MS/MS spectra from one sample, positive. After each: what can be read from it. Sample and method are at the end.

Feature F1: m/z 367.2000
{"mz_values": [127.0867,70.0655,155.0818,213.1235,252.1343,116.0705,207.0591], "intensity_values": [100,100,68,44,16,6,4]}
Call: [M+H]+ of C17H26N4O5; a weak lead is NCC(=O)N1CCCC1C(=O)N1CCCC1C(=O)N1CCCC1C(=O)O or something close to it. Likely class: Polypeptides. Confidence 0.65. Elutes at 1.0 min.
Chance of each structure for C17H26N4O5 [M+H]+: NCC(=O)N1CCCC1C(=O)N1CCCC1C(=O)N1CCCC1C(=O)O: 65% | none of these: 35%
Assigned peaks: m/z 70.0655 C4H8N+ | m/z 116.0705 C5H10NO2+ | m/z 127.0867 C6H11N2O+ | m/z 155.0818 C7H11N2O2+ | m/z 213.1235 C10H17N2O3+ | m/z 252.1343 C12H18N3O3+

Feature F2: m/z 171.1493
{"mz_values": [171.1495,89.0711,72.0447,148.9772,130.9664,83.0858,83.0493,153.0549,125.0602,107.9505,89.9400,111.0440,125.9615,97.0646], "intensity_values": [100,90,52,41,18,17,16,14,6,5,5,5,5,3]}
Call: [M+H]+ of C9H18N2O; best candidate, uncertain: 3-Cyclohexyl-1,1-dimethylurea, CN(C)C(=O)NC1CCCCC1. Confidence 0.58. Elutes at 1.0 min.
Chance of each structure for C9H18N2O [M+H]+: 3-Cyclohexyl-1,1-dimethylurea, CN(C)C(=O)NC1CCCCC1: 58% | none of these: 42%
Assigned peaks: m/z 72.0447 C3H6NO+ (C6H13N lost) | m/z 83.0493 C5H7O+ (C4H12N2 lost) | m/z 83.0858 C6H11+ (C3H8N2O lost) | m/z 89.0711 C3H9N2O+ (C6H10 lost) | m/z 171.1495 C9H19N2O+ (precursor)

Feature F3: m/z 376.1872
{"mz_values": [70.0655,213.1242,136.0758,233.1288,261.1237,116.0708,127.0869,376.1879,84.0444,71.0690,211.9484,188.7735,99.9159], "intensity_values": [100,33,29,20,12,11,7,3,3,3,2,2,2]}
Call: [M+H]+ of C19H25N3O5; probably Tyr-Pro-Pro, NC(Cc1ccc(O)cc1)C(=O)N1CCCC1C(=O)N1CCCC1C(=O)O or a near isomer. Confidence 0.75. Elutes at 0.9 min.
Chance of each structure for C19H25N3O5 [M+H]+: Tyr-Pro-Pro, NC(Cc1ccc(O)cc1)C(=O)N1CCCC1C(=O)N1CCCC1C(=O)O: 75% | none of these: 25%
Assigned peaks: m/z 70.0655 C4H8N+ | m/z 116.0708 C5H10NO2+ | m/z 127.0869 C6H11N2O+ | m/z 136.0758 C8H10NO+ | m/z 213.1242 C10H17N2O3+ | m/z 233.1288 C13H17N2O2+ | m/z 261.1237 C14H17N2O3+ | m/z 376.1879 C19H26N3O5+ (precursor)

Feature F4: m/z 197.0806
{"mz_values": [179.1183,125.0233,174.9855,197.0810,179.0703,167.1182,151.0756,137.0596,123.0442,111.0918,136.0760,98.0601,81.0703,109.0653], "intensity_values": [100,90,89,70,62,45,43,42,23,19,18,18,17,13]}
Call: Neutral losses: H2O to 179.0703, CH2O2 to 151.0756, C2H4O2 to 137.0596. Low-mass fragments fit 136.0760 C8H10NO+, 125.0233 C6H5O3+, 123.0442 C7H7O2+, 109.0653 C7H9O+, 81.0703 C6H9+. Elutes at 1.1 min.

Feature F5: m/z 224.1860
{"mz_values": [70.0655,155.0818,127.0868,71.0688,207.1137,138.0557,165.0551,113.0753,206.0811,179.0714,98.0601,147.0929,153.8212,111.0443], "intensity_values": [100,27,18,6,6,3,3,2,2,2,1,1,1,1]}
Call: Best ion formula, uncertain: C10H26NO4+. A better scan would help confirm this. Confidence 0.71. Elutes at 1.0 min.
Chance of each structure for C10H22O4 [M+NH4]+: Triethylene glycol monobutyl ether, CCCCOCCOCCOCCO: 10% | none of these: 90%
Assigned peaks: m/z 70.0655 C4H8N+

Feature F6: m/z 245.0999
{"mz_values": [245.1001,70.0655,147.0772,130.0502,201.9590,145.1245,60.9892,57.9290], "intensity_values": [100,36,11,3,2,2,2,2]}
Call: Low-mass fragments fit 70.0655 C4H8N+. Elutes at 1.0 min.

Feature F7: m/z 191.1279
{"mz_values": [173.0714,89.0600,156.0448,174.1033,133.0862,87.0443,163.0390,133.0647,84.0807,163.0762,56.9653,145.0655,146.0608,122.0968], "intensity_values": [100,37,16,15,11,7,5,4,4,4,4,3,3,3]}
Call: The ion is C9H19O4+. A better scan would help confirm this. Elutes at 1.0 min.

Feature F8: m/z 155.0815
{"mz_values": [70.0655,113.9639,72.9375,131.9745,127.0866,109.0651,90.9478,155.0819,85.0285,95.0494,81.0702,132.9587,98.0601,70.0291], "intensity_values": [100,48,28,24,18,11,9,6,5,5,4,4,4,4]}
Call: [M+H]+ of C7H10N2O2; a weak lead is Cyclo-prolylglycine, O=C1NCC(=O)N2CCCC12 or something close to it. Confidence 0.64. Elutes at 0.9 min.
Chance of each structure: Cyclo-prolylglycine, O=C1NCC(=O)N2CCCC12 as [M+H]+: 64% | Glycyl-L-proline, NCC(=O)N1CCCC1C(=O)O as [M+H-H2O]+: 4% | none of these: 32%
Assigned peaks: m/z 70.0655 C4H8N+ (C3H3NO2 lost) | m/z 81.0702 C6H9+ (CH2N2O2 lost) | m/z 85.0285 C4H5O2+ (C3H6N2 lost) | m/z 95.0494 C6H7O+ (CH4N2O lost) | m/z 98.0601 C5H8NO+ (C2H3NO lost) | m/z 127.0866 C6H11N2O+ (CO lost) | m/z 155.0819 C7H11N2O2+ (precursor)

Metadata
Species: Homo sapiens
Mass spectrometer: Q Exactive
Run details: material: saliva; time: 12:00 h; extract: 80% methanol
Dataset: SEED - Saliva Dataset
MassIVE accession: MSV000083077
